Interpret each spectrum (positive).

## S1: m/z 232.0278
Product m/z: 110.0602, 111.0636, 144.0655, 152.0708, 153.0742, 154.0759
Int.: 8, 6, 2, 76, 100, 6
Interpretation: Composition C8H10NO5S+; not identified further. Much of the strong signal is not assigned to this ion. Retention 3.6 min. Collision energy 35.

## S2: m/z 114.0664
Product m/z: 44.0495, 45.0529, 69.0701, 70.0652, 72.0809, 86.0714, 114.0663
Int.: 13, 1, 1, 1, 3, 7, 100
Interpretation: Tentatively Creatinine, CN1CC(=O)NC1=N or a related isomer (C4H7N3O, [M+H]+). Class: Carboxylic acids and derivatives. Estimated probability 0.69. Retention 3.8 min. Collision energy 35.
Candidates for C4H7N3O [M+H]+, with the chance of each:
  Creatinine, CN1CC(=O)NC1=N: 0.43
  not listed: 0.57
Annotated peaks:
  114.0663: C4H8N3O+ (precursor)
  86.0714: C3H8N3+ (loss of CO)
  44.0495: C2H6N+ (loss of C2H2N2O)

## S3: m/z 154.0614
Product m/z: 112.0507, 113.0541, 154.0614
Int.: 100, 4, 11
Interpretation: C6H8N3O2+; most likely C6H7N3O2 as [M+H]+. No structure assigned. Estimated probability 0.87. Retention 3.6 min. Collision energy 35.
Annotated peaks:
  154.0614: C6H8N3O2+ (precursor)
  112.0507: C4H6N3O+ (loss of C2H2O)

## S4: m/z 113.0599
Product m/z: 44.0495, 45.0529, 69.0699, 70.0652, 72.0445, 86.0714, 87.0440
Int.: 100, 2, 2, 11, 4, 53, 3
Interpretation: By mass alone: 44.0495 C2H6N+. Formula: undetermined. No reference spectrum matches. The spectrum may be mixed. Retention 3.6 min. Collision energy 35.

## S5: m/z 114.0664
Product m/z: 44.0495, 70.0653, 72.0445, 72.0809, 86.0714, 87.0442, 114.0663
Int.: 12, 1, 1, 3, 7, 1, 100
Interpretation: Tentatively Creatinine, CN1CC(=O)NC1=N or a related isomer (C4H7N3O, [M+H]+). Class: Carboxylic acids and derivatives. Estimated probability 0.69. Retention 3.8 min. Collision energy 35.
Candidates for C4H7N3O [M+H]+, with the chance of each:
  Creatinine, CN1CC(=O)NC1=N: 0.43
  not listed: 0.57
Annotated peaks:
  114.0663: C4H8N3O+ (precursor)
  86.0714: C3H8N3+ (loss of CO)
  72.0445: C3H6NO+ (loss of CH2N2)
  44.0495: C2H6N+ (loss of C2H2N2O)

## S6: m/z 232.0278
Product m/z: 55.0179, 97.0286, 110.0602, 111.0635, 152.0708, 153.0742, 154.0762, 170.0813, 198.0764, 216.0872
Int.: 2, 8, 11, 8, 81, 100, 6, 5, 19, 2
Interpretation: Composition C8H10NO5S+; not identified further. Much of the strong signal is not assigned to this ion. Retention 3.7 min. Collision energy 35.

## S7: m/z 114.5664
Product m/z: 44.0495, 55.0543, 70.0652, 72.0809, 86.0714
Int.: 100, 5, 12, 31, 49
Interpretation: Formula: undetermined. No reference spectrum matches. Retention 3.8 min. Collision energy 35.

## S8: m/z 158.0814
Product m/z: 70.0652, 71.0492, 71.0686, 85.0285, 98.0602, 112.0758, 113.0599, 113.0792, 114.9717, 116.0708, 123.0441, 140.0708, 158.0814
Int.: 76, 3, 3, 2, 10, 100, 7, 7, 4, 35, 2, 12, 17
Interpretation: [M+H]+ of C7H11NO3, probably N-acetylproline, CC(=O)N1CCCC1C(=O)O. Class: Carboxylic acids and derivatives. Estimated probability 0.81. Retention 3.6 min. Collision energy 35.
Candidates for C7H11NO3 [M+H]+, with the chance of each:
  N-acetylproline, CC(=O)N1CCCC1C(=O)O: 0.81
  not listed: 0.19
Annotated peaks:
  158.0814: C7H12NO3+ (precursor)
  140.0708: C7H10NO2+ (loss of H2O)
  116.0708: C5H10NO2+ (loss of C2H2O)
  113.0599: C6H9O2+ (loss of CH3NO)
  112.0758: C6H10NO+ (loss of CH2O2)
  98.0602: C5H8NO+ (loss of C2H4O2)
  70.0652: C4H8N+ pyrrolinium (proline/pyrrolidine immonium)

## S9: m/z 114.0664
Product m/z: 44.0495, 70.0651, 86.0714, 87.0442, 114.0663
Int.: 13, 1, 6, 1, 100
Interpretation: C4H8N3O+; most likely C4H7N3O as [M+H]+. No structure assigned. Estimated probability 0.88. Retention 3.7 min. Collision energy 35.
Candidates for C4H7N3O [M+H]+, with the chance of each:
  Creatinine, Cn1cc(O)nc1N: 0.18
  not listed: 0.82
Annotated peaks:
  114.0663: C4H8N3O+ (precursor)
  86.0714: C3H8N3+ (loss of CO)
  44.0495: C2H6N+ (loss of C2H2N2O)

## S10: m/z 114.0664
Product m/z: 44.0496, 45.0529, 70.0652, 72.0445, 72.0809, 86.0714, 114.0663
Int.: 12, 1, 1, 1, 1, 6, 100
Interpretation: Tentatively Creatinine, CN1CC(=O)NC1=N or a related isomer (C4H7N3O, [M+H]+). Class: Carboxylic acids and derivatives. Estimated probability 0.69. Retention 3.7 min. Collision energy 35.
Candidates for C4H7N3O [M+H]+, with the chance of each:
  Creatinine, CN1CC(=O)NC1=N: 0.42
  not listed: 0.58
Annotated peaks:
  114.0663: C4H8N3O+ (precursor)
  86.0714: C3H8N3+ (loss of CO)
  72.0445: C3H6NO+ (loss of CH2N2)
  44.0496: C2H6N+ (loss of C2H2N2O)

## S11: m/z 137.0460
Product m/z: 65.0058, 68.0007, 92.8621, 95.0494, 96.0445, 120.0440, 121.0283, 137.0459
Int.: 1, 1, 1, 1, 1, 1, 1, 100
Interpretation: Composition C5H5N4O+; not identified further. This scan alone may not settle the call. Retention 3.7 min. Collision energy 35.

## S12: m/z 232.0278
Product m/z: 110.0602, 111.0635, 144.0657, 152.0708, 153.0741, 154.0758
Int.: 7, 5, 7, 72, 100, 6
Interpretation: Composition C8H10NO5S+; not identified further. Much of the strong signal is not assigned to this ion. Retention 3.6 min. Collision energy 35.

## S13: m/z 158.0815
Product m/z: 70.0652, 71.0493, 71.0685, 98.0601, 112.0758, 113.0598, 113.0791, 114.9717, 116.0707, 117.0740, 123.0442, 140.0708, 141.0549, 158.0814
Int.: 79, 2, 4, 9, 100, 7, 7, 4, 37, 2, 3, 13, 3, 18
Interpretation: [M+H]+ of C7H11NO3, probably N-acetylproline, CC(=O)N1CCCC1C(=O)O. Class: Carboxylic acids and derivatives. Estimated probability 0.81. Retention 3.7 min. Collision energy 35.
Candidates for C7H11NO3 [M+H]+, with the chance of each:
  N-acetylproline, CC(=O)N1CCCC1C(=O)O: 0.81
  not listed: 0.19
Annotated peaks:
  158.0814: C7H12NO3+ (precursor)
  140.0708: C7H10NO2+ (loss of H2O)
  116.0707: C5H10NO2+ (loss of C2H2O)
  113.0598: C6H9O2+ (loss of CH3NO)
  112.0758: C6H10NO+ (loss of CH2O2)
  98.0601: C5H8NO+ (loss of C2H4O2)
  70.0652: C4H8N+ pyrrolinium (proline/pyrrolidine immonium)

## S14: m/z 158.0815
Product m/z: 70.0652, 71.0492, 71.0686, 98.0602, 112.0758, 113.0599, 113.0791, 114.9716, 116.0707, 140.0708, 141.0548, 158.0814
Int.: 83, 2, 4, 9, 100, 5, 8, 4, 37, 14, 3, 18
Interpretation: [M+H]+ of C7H11NO3, probably N-acetylproline, CC(=O)N1CCCC1C(=O)O. Class: Carboxylic acids and derivatives. Estimated probability 0.81. Retention 3.7 min. Collision energy 35.
Candidates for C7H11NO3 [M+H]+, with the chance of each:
  N-acetylproline, CC(=O)N1CCCC1C(=O)O: 0.81
  not listed: 0.19
Annotated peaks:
  158.0814: C7H12NO3+ (precursor)
  140.0708: C7H10NO2+ (loss of H2O)
  116.0707: C5H10NO2+ (loss of C2H2O)
  113.0599: C6H9O2+ (loss of CH3NO)
  112.0758: C6H10NO+ (loss of CH2O2)
  98.0602: C5H8NO+ (loss of C2H4O2)
  70.0652: C4H8N+ pyrrolinium (proline/pyrrolidine immonium)

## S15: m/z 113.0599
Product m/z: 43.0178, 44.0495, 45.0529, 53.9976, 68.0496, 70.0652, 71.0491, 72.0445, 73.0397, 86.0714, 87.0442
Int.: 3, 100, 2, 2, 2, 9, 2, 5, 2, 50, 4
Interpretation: By mass alone: 72.0445 C3H6NO+, 44.0495 C2H6N+. Formula: undetermined. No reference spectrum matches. Retention 3.7 min. Collision energy 35.

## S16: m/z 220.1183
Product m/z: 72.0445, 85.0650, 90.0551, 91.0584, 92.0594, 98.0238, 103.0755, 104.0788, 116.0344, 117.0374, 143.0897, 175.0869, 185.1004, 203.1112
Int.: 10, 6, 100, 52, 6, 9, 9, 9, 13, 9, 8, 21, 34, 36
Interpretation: [M+H]+ of C9H17NO5, probably pantothenic acid, CC(C)(CO)C(O)C(=O)NCCC(=O)O. Much of the strong signal is not assigned to this ion. Retention 3.8 min. Collision energy 35.

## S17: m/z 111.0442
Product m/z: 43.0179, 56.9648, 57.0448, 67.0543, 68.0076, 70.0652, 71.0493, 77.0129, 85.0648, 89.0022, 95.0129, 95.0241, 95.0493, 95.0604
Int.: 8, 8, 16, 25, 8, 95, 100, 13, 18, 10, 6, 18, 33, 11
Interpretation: By mass alone: 95.0493 C6H7O+, 95.0241 C4H3N2O+, 95.0129 C5H3O2+, 71.0493 C4H7O+, 67.0543 C5H7+, 57.0448 C2H5N2+, 43.0179 C2H3O+. Formula: undetermined. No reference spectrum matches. The spectrum may be mixed. Retention 3.6 min. Collision energy 35.

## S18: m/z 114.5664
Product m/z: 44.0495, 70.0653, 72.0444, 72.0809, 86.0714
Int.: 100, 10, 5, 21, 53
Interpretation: Formula: undetermined. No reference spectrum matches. Retention 3.7 min. Collision energy 35.

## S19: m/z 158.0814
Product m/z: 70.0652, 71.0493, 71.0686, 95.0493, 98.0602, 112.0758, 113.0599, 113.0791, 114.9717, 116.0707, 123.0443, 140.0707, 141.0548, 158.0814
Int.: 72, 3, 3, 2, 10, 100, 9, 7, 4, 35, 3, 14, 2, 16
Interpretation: [M+H]+ of C7H11NO3, probably N-acetylproline, CC(=O)N1CCCC1C(=O)O. Class: Carboxylic acids and derivatives. Estimated probability 0.81. Retention 3.6 min. Collision energy 35.
Candidates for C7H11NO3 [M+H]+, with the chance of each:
  N-acetylproline, CC(=O)N1CCCC1C(=O)O: 0.81
  not listed: 0.19
Annotated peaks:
  158.0814: C7H12NO3+ (precursor)
  140.0707: C7H10NO2+ (loss of H2O)
  116.0707: C5H10NO2+ (loss of C2H2O)
  113.0599: C6H9O2+ (loss of CH3NO)
  112.0758: C6H10NO+ (loss of CH2O2)
  98.0602: C5H8NO+ (loss of C2H4O2)
  70.0652: C4H8N+ pyrrolinium (proline/pyrrolidine immonium)

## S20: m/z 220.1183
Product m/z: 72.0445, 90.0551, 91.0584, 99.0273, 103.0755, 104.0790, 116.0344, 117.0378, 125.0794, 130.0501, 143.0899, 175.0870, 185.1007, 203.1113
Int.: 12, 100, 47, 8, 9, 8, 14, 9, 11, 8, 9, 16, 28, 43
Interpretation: [M+H]+ of C9H17NO5, probably pantothenic acid, CC(C)(CO)C(O)C(=O)NCCC(=O)O. Retention 3.8 min. Collision energy 35.

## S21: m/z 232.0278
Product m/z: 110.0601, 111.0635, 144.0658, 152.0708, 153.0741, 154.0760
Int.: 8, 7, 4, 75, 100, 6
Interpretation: Composition C8H10NO5S+; not identified further. Much of the strong signal is not assigned to this ion. Retention 3.6 min. Collision energy 35.

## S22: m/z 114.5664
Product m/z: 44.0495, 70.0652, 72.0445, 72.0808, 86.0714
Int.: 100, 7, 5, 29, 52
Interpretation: Formula: undetermined. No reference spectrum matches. Retention 3.8 min. Collision energy 35.

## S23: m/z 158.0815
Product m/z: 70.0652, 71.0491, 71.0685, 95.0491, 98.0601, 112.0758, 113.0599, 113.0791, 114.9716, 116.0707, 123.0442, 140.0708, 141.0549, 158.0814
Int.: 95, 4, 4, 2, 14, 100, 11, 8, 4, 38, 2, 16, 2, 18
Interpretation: [M+H]+ of C7H11NO3, probably N-acetylproline, CC(=O)N1CCCC1C(=O)O. Class: Carboxylic acids and derivatives. Estimated probability 0.81. Retention 3.6 min. Collision energy 35.
Candidates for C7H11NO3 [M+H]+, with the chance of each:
  N-acetylproline, CC(=O)N1CCCC1C(=O)O: 0.81
  not listed: 0.19
Annotated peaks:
  158.0814: C7H12NO3+ (precursor)
  140.0708: C7H10NO2+ (loss of H2O)
  116.0707: C5H10NO2+ (loss of C2H2O)
  113.0599: C6H9O2+ (loss of CH3NO)
  112.0758: C6H10NO+ (loss of CH2O2)
  98.0601: C5H8NO+ (loss of C2H4O2)
  70.0652: C4H8N+ pyrrolinium (proline/pyrrolidine immonium)

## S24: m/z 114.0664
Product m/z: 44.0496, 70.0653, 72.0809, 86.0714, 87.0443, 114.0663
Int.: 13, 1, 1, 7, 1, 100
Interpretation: C4H8N3O+; most likely C4H7N3O as [M+H]+. No structure assigned. Estimated probability 0.88. Retention 3.7 min. Collision energy 35.
Candidates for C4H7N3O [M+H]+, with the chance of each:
  Creatinine, Cn1cc(O)nc1N: 0.13
  not listed: 0.87
Annotated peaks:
  114.0663: C4H8N3O+ (precursor)
  86.0714: C3H8N3+ (loss of CO)
  44.0496: C2H6N+ (loss of C2H2N2O)

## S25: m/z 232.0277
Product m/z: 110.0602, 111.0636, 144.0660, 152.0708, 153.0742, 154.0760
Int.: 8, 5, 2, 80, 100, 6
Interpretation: Composition C8H10NO5S+; not identified further. Much of the strong signal is not assigned to this ion. Retention 3.6 min. Collision energy 35.

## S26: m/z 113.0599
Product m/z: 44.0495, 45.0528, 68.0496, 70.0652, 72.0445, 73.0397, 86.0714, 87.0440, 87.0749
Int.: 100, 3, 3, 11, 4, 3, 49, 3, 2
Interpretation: By mass alone: 44.0495 C2H6N+. Formula: undetermined. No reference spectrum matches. The spectrum may be mixed. Retention 3.6 min. Collision energy 35.

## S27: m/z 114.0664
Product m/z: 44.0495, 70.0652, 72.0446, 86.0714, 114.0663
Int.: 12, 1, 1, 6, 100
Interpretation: C4H8N3O+; most likely C4H7N3O as [M+H]+. No structure assigned. Estimated probability 0.88. Retention 3.7 min. Collision energy 35.
Candidates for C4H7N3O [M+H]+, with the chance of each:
  Creatinine, Cn1cc(O)nc1N: 0.36
  not listed: 0.64
Annotated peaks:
  114.0663: C4H8N3O+ (precursor)
  86.0714: C3H8N3+ (loss of CO)
  72.0446: C3H6NO+ (loss of CH2N2)
  44.0495: C2H6N+ (loss of C2H2N2O)

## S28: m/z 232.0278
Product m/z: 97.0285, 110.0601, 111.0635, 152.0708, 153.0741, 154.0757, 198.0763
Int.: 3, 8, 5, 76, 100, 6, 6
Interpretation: Composition C8H10NO5S+; not identified further. Much of the strong signal is not assigned to this ion. Retention 3.7 min. Collision energy 35.

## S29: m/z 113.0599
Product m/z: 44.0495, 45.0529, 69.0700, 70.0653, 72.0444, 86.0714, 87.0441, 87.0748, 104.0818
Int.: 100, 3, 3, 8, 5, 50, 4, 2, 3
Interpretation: By mass alone: 44.0495 C2H6N+. Formula: undetermined. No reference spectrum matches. The spectrum may be mixed. Retention 3.6 min. Collision energy 35.

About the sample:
Instrument: Thermo Orbitrap Exploris 480
Preparation in this study: Urine mixed 1:1 with acetonitrile, centrifuged, vacuum-dried, redissolved in 2% acetonitrile. Reversed-phase UPLC HSS C18 with Thermo Orbitrap Exploris 480.
Run type: pooled QC
This injection: chromatography: Reversed phase; ACQUITY UPLC HSS C18 (100 x 2.1mm,1.8um); material: Urine; sample source: Solvent Mixture
Title: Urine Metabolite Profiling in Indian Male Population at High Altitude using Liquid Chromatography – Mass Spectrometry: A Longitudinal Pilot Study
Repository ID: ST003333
